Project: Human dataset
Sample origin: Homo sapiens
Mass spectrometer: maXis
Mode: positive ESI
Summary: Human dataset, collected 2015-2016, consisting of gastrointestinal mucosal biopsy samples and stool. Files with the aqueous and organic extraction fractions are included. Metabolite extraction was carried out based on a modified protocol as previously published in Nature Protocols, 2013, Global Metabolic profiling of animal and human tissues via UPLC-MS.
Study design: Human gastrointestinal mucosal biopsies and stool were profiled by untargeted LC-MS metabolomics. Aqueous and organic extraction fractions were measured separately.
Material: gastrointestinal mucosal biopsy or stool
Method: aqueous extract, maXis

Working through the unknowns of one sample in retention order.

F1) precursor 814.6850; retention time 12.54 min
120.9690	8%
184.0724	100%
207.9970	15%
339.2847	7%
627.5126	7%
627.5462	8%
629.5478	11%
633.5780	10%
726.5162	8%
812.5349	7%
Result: A weak lead: SM 42:2;O2, C47H93N2O6P, [M+H]+. What was isolated is the M+1 isotope of that ion. Estimated probability 0.69.

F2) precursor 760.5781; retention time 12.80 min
124.9961	10%
136.0649	6%
184.0732	100% [C5H15NO4P+]
185.0616	7%
372.8165	7%
418.1631	8%
443.7007	7%
577.5119	6%
620.5264	11% [C38H70NO5+]
760.5872	8% [C42H83NO8P+ precursor]
Result: Ion C42H83NO8P+, likely [M+H]+ of C42H82NO8P; structure open. Estimated probability 0.74.

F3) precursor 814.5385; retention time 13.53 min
120.9639	19%
184.0739	100%
207.9991	13%
339.2882	15%
605.5539	14%
627.5235	12%
630.5517	15% [C42H73NNaO+]
812.5193	13%
812.6094	11%
814.5384	32% [C45H78NNaO8P+ precursor]
Result: Best ion formula, uncertain: C45H78NNaO8P+. This ion alone may not settle the call. Estimated probability 0.69.
